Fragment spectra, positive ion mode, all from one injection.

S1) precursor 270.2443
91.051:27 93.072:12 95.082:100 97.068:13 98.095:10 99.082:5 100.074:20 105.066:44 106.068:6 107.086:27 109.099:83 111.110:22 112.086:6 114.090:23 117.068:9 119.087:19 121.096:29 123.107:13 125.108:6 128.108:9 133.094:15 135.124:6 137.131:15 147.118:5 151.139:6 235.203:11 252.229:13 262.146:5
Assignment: Best ion formula, uncertain: C16H32NO2+. Much of the strong signal is not assigned to this ion. Observed at 12.1 min.

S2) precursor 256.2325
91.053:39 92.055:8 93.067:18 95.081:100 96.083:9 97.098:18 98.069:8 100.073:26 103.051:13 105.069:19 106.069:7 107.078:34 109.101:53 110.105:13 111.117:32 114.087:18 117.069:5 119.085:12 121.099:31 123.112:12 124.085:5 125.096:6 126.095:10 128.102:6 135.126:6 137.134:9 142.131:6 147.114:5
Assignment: Formula: undetermined. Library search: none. Observed at 12.2 min.

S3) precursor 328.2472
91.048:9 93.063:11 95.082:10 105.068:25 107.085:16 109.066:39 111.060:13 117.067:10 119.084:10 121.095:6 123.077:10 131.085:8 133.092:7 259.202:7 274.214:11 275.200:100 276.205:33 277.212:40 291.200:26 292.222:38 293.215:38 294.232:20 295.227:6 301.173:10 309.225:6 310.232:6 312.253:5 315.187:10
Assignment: Composition C18H34NO4+; not identified further. Observed at 12.2 min.

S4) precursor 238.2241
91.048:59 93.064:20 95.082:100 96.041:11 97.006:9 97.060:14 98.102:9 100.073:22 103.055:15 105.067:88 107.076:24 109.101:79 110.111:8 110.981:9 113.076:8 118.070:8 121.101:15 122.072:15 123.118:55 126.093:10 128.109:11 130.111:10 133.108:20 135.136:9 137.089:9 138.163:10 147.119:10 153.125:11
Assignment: Formula: undetermined. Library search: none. Observed at 12.2 min.

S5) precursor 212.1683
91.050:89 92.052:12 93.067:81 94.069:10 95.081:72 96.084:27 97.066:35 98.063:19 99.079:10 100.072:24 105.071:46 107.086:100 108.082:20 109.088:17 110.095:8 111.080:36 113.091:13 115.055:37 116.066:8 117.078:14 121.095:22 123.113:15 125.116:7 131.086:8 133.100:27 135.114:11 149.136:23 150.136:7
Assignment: Formula: undetermined. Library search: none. Observed at 12.2 min.

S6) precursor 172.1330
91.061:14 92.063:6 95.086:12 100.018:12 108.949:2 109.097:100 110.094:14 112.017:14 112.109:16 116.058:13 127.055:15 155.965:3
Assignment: C9H18NO2+; most likely C9H17NO2 as [M+H]+. No structure assigned. Much of the strong signal is not assigned to this ion. Observed at 12.3 min.

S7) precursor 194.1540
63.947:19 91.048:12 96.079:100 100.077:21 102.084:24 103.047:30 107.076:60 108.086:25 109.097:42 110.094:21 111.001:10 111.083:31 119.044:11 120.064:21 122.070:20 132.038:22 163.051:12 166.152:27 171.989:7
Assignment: By mass alone: 100.077 C5H10NO+. Formula: undetermined. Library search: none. Observed at 12.3 min.

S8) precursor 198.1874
91.046:14 92.052:12 93.066:19 94.065:14[C6H8N+] 95.085:95[C7H11+] 97.064:100[C6H9O+] 98.098:28 100.073:73[C5H10NO+ (C7H14 lost)] 102.121:3 103.995:4 105.076:16 106.876:5 106.984:6 107.080:14 108.120:2 109.100:27[C8H13+ (C4H11NO lost)] 111.076:59 112.065:17 114.083:45 117.868:2 118.062:7 121.102:19[C9H13+ (C3H11NO lost)] 123.114:13 125.092:9 129.116:20 131.017:13
Assignment: Best ion formula, uncertain: C12H24NO+. (p = 0.69). Observed at 12.4 min.
Chance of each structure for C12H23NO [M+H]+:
  Azacyclotridecan-2-one, O=C1CCCCCCCCCCCN1: 0.20
  not listed: 0.80

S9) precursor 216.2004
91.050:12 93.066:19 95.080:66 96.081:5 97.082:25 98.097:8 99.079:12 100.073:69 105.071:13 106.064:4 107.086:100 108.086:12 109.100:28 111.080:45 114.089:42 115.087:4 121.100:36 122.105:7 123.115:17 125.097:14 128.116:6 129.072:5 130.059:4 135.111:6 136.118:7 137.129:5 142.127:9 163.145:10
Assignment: Formula: undetermined. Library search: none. Observed at 12.4 min.

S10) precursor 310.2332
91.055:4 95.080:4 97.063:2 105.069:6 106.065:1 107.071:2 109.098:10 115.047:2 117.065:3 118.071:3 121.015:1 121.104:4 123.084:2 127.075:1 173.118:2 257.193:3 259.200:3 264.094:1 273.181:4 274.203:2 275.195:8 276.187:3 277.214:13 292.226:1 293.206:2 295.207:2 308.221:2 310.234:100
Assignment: Losses from the precursor: NH3 to 293.206, H2O + NH3 to 275.195. Formula: undetermined. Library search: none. Observed at 12.4 min.

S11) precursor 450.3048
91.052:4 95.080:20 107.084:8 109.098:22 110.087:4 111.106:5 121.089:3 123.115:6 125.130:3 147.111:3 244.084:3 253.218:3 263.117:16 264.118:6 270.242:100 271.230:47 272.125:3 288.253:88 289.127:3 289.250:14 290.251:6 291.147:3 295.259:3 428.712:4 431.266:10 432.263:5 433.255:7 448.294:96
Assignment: Losses from the precursor: C6H10O5 to 288.253, C6H12O6 to 270.242. Formula: undetermined. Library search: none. Observed at 12.6 min.

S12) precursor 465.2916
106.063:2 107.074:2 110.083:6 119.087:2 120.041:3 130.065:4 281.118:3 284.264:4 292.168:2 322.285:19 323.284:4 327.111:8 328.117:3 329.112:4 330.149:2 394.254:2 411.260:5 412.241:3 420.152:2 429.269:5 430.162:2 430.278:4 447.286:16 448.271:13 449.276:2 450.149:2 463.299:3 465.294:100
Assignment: Losses from the precursor: 2 H2O to 429.269, 3 H2O to 411.260. Formula: undetermined. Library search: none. Observed at 12.6 min.

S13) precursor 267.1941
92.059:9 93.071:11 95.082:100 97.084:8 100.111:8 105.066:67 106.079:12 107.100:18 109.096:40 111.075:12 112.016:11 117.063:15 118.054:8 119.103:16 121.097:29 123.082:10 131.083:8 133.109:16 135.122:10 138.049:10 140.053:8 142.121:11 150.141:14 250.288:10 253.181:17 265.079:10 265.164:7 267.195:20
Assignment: By mass alone: 100.111 C6H14N+, 93.071 C7H9+. Formula: undetermined. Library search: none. Observed at 12.6 min.

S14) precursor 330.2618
91.049:17 93.067:4 95.080:12 97.057:2 103.050:4 105.068:18[C8H9+] 107.082:17 109.093:9 117.067:3 119.087:4 121.096:7 129.088:3 133.100:3 147.118:5[C11H15+] 259.209:7 260.214:2 275.202:3 276.228:8 277.215:100[C18H29O2+ (2 H2O + NH3 lost)] 278.222:15 279.225:7 293.218:3 294.243:45[C18H32NO2+ (2 H2O lost)] 295.245:12 296.241:3 311.270:9 312.253:5[C18H34NO3+ (H2O lost)] 328.201:3
Assignment: Best ion formula, uncertain: C18H36NO4+. (p = 0.63). Observed at 12.6 min.

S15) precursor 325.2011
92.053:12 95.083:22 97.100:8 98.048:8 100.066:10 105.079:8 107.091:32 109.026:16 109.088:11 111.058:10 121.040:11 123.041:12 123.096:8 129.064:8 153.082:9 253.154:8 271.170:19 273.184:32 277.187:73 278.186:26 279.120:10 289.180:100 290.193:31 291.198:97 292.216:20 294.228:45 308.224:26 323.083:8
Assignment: Losses from the precursor: 2 H2O to 289.180, 3 H2O to 271.170. By mass alone: 97.100 C7H13+. Formula: undetermined. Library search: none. Observed at 12.6 min.

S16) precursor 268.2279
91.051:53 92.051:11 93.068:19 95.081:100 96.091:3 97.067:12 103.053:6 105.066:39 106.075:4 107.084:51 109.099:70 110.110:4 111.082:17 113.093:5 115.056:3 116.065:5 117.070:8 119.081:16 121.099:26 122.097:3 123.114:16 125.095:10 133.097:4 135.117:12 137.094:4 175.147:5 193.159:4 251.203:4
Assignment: Best ion formula, uncertain: C16H30NO2+. Much of the strong signal is not assigned to this ion. Observed at 12.6 min.

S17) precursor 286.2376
91.050:42 93.065:21 95.081:82 96.083:15 97.078:6 99.077:9 103.057:6 105.070:38[C8H9+] 106.076:6 107.084:55[C8H11+] 108.086:8 109.100:100[C8H13+] 110.105:6 111.080:28[C7H11O+] 119.085:19[C9H11+] 121.100:62[C9H13+] 123.115:24[C9H15+] 125.095:19[C8H13O+] 131.088:6 133.099:25 135.115:19[C10H15+] 137.115:6 145.099:8[C11H13+] 151.138:6 251.201:20[C16H27O2+ (H2O + NH3 lost)] 252.203:9 268.226:37[C16H30NO2+ (H2O lost)] 269.229:8
Assignment: Best ion formula, uncertain: C16H32NO3+. This ion alone may not settle the call. (p = 0.71). Observed at 12.7 min.

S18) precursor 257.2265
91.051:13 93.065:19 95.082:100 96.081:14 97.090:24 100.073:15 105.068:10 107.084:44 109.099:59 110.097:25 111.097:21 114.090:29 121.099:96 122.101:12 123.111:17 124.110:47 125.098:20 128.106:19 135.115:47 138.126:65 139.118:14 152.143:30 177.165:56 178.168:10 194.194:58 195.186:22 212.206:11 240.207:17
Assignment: Losses from the precursor: CH3NO to 212.206. Formula: undetermined. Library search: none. Observed at 12.7 min.

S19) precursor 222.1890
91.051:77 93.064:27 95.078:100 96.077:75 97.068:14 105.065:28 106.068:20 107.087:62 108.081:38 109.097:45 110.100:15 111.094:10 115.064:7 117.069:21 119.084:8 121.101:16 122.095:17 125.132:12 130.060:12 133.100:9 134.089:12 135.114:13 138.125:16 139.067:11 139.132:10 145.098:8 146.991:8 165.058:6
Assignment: Formula: undetermined. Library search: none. Observed at 12.7 min.

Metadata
Species: Bacteria (unidentified marine isolate)
Acquired on: micrOTOF-Q II
Study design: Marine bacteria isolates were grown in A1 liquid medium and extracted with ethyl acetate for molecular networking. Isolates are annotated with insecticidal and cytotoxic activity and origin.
Medium: A1 liquid medium
Extract: ethyl acetate
Insecticidal activity class: C
Material: bacterial culture extract
Method: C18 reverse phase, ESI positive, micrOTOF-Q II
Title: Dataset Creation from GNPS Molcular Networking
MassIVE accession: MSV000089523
